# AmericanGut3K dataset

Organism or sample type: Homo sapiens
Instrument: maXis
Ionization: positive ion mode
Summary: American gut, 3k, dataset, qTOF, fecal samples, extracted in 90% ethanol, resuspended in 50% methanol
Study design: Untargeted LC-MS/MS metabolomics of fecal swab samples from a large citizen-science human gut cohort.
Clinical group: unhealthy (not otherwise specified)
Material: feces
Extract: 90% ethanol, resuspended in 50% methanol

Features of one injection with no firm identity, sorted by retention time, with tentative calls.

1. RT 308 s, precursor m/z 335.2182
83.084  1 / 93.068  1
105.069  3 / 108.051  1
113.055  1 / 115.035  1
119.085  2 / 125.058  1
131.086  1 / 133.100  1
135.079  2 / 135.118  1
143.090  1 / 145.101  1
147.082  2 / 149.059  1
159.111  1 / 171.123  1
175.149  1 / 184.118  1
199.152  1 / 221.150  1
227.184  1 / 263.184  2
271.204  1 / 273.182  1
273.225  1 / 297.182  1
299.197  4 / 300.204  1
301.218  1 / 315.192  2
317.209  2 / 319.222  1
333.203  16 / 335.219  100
Tentative composition C20H31O4+.

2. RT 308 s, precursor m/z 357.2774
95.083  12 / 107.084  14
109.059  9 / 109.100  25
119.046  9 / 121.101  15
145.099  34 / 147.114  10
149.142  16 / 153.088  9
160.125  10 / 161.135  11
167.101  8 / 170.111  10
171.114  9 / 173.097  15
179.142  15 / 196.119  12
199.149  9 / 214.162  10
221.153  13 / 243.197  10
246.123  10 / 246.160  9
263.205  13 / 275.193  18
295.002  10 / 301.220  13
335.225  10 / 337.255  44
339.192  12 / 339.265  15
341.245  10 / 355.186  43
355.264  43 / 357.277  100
Tentative composition C24H37O2+.

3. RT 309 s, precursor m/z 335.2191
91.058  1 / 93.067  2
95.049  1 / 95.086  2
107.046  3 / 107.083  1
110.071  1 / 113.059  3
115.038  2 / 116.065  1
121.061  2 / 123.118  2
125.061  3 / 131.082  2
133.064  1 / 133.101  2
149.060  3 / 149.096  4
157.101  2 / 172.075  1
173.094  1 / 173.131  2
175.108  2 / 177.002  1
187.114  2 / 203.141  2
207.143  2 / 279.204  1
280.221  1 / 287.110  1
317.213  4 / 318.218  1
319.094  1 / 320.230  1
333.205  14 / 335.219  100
Tentative composition C20H31O4+.

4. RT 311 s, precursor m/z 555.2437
95.088  5 / 117.068  8
131.082  9 / 132.086  6
133.098  6 / 145.101  4 C11H13+
149.125  4 / 171.111  4
173.129  21 / 174.137  9
191.139  3 C11H20NaO+ / 245.146  6
311.134  4 C12H23O9+ / 311.185  4
315.158  5 C17H24NaO4+ / 355.258  6 C22H36NaO2+
375.169  4 / 377.168  4
393.254  4 / 413.261  5
433.220  12 / 435.201  16
467.284  6 / 467.734  4
475.240  4 / 479.318  3
493.238  11 C24H38NaO9+ (loss of CH2O3) / 495.218  15 C23H36NaO10+ (loss of C2H4O2)
495.267  5 / 495.365  5
496.226  7 / 528.293  5
541.296  4 / 547.608  6
553.262  56 / 555.239  100 precursor
Tentative composition C25H40NaO12+. Another ion of the same compound would help confirm this.

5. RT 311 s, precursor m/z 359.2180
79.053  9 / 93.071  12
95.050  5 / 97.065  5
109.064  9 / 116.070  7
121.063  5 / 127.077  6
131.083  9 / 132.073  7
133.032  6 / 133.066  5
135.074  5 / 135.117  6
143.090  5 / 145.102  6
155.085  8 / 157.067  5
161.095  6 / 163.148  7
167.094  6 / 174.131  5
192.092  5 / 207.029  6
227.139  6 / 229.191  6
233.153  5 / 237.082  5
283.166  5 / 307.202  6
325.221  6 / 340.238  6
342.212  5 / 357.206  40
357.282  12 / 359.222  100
Tentative composition C22H31O4+. This scan alone may not settle the call.

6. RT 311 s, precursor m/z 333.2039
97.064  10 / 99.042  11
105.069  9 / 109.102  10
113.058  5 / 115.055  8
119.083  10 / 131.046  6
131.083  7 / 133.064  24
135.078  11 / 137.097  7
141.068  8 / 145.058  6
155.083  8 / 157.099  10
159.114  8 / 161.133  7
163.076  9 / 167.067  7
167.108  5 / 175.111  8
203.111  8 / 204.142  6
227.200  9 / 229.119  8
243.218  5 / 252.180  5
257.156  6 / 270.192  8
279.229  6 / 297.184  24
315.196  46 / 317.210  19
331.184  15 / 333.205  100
Ion C20H29O4+, likely [M+H]+ of C20H28O4; structure open.

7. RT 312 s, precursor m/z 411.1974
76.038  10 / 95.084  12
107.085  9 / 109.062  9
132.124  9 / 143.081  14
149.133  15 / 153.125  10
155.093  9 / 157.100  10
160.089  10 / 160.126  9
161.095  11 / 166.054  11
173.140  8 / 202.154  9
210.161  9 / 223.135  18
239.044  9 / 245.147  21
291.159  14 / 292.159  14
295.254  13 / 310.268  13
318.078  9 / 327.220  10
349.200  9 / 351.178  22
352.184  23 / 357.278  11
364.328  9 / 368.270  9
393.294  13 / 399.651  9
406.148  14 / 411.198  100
Tentative composition C19H32NaO8+. This scan alone may not settle the call.

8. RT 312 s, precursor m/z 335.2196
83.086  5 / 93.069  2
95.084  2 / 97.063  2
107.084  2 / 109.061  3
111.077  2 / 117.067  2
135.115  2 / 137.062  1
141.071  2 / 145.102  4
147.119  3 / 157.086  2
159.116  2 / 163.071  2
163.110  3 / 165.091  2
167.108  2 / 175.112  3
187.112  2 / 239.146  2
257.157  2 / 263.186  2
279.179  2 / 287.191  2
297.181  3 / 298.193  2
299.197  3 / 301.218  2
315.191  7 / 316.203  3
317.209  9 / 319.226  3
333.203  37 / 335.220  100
Tentative composition C20H31O4+.

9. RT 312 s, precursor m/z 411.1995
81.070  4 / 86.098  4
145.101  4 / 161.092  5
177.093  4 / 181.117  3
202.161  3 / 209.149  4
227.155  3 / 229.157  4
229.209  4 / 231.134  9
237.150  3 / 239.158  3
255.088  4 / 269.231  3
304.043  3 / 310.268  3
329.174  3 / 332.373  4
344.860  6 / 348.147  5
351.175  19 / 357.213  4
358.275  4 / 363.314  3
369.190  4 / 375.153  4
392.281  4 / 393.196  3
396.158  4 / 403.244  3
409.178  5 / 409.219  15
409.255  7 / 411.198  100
Losses from the precursor: C2H2O to 369.190, C6H12O6 to 231.134. Small ions: 145.101 C11H13+, 86.098 C5H12N+, 81.070 C6H9+.

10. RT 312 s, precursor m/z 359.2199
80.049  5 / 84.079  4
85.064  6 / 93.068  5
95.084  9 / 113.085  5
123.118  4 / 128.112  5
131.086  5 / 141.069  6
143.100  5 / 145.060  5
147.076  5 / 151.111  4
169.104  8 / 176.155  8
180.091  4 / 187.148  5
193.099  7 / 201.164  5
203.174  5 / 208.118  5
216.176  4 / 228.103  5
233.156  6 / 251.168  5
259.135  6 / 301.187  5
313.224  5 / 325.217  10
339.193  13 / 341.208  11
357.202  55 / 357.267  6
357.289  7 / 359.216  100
Losses from the precursor: H2O to 341.208. Small ions: 131.086 C10H11+, 84.079 C5H10N+.

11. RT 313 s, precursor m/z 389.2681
81.067  3 / 119.079  2
145.102  5 C11H13+ / 147.116  16 C11H15+
149.130  5 / 157.102  3
159.114  4 / 161.129  3
165.125  5 / 199.147  6 C15H19+
201.165  3 / 213.161  5 C16H21+
259.196  2 / 263.152  2
307.244  3 / 309.255  6 C23H33+ (loss of CH4O4)
325.251  29 C23H33O+ (loss of CH2O2 + H2O) / 326.255  12
335.236  9 C24H31O+ (loss of 3 H2O) / 353.247  12 C24H33O2+ (loss of 2 H2O)
354.250  2 / 355.262  12
371.256  100 C24H35O3+ (loss of H2O) / 372.263  15
373.269  14 / 374.281  2
387.201  3 / 387.252  3
389.270  10 precursor
[M+H]+ of C24H36O4; a weak lead is 3,12-Diketocholanic acid, CC(CCC(=O)O)C1CCC2C3CCC4CC(=O)CCC4(C)C3CC(=O)C12C or something close to it. Likely class: Steroids and steroid derivatives.
Possible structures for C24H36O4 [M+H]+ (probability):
  3,12-Diketocholanic acid, CC(CCC(=O)O)C1CCC2C3CCC4CC(=O)CCC4(C)C3CC(=O)C12C: 32%
  7,12-Dioxo-5beta-cholan-24-oic acid, CC(CCC(=O)O)C1CCC2C3C(=O)CC4CCCCC4(C)C3CC(=O)C12C: 5%
  other: 63%

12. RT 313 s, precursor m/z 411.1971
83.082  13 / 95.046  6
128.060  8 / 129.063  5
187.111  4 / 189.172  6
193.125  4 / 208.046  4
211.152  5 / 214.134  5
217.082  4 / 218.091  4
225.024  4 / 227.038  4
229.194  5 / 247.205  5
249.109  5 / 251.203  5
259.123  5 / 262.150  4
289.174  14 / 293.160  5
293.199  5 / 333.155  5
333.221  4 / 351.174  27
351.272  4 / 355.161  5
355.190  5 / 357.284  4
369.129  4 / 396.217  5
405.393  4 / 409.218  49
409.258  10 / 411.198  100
Ion formula C19H32NaO8+; adduct and structure open. This scan alone may not settle the call.

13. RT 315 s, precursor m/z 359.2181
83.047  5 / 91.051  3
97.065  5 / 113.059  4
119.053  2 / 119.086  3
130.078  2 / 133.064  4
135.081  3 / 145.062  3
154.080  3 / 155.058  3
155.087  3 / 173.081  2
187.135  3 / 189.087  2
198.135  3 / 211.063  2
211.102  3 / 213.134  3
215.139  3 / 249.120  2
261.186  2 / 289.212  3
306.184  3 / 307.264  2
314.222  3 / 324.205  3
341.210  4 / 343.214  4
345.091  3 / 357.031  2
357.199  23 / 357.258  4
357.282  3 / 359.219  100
Tentative composition C22H31O4+. This scan alone may not settle the call.

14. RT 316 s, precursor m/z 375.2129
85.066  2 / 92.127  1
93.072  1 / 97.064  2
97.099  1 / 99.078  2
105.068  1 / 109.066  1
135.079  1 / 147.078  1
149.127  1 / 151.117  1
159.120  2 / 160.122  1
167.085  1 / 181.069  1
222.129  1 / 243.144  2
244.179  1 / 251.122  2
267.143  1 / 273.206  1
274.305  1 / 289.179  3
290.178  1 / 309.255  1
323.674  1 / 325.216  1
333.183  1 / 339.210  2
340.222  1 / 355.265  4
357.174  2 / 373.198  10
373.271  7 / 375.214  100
Ion formula C20H32NaO5+; adduct and structure open. Another ion of the same compound would help confirm this.

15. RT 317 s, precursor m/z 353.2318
81.070  20 C6H9+ / 83.088  13
95.049  6 C6H7O+ / 97.063  7 C6H9O+
109.063  10 C7H9O+ / 109.101  7 C8H13+
121.066  9 C8H9O+ / 121.096  6
122.069  7 / 127.074  7 C7H11O2+
131.083  6 / 133.099  10
135.082  8 C9H11O+ / 135.112  13
145.104  8 / 159.077  7
163.147  10 C12H19+ / 177.125  14 C12H17O+
187.115  12 / 187.151  8
195.130  8 / 199.146  8
203.141  14 C14H19O+ / 213.165  6
223.166  7 / 239.251  6
251.162  16 C15H23O3+ / 261.184  17 C17H25O2+ (loss of C3H8O3)
289.181  7 C18H25O3+ (loss of C2H8O2) / 299.201  17 C20H27O2+ (loss of 3 H2O)
301.219  9 / 315.189  7
317.208  100 C20H29O3+ (loss of 2 H2O) / 318.212  16
331.195  9 / 335.219  45 C20H31O4+ (loss of H2O)
Ion C20H33O5+, likely [M+H]+ of C20H32O5; structure open.
Possible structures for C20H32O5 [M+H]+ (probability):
  Prostaglandin H2, CCCCCC(O)C=CC1C2CC(OO2)C1CC=CCCCC(=O)O: 10%
  other: 90%

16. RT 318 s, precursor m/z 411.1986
93.068  3 / 95.089  2
107.085  9 C8H11+ / 113.057  2 C4H10NaO2+
119.082  6 / 121.101  2 C9H13+
126.028  2 / 147.111  2
149.130  15 / 150.133  2
181.081  2 C8H14NaO3+ / 191.139  2 C11H20NaO+
228.078  2 / 231.138  4 C13H20NaO2+
232.138  2 / 243.083  2
245.057  2 / 247.129  2 C13H20NaO3+
289.176  3 C16H26NaO3+ / 291.153  2
343.214  2 C18H31O6+ (loss of CHNaO2) / 349.187  3 C16H29O8+ (loss of C3H3Na)
351.178  17 C17H28NaO6+ (loss of C2H4O2) / 352.175  5
354.963  2 / 367.157  2
368.156  2 / 368.998  2
369.147  2 / 376.236  2
387.164  2 / 406.239  2
409.155  2 / 409.216  10
409.280  4 / 411.198  100 precursor
Ion C19H32NaO8+, likely [M+Na]+ of C19H32O8; structure open. Likely class: Carboxylic acids and derivatives. This scan alone may not settle the call.
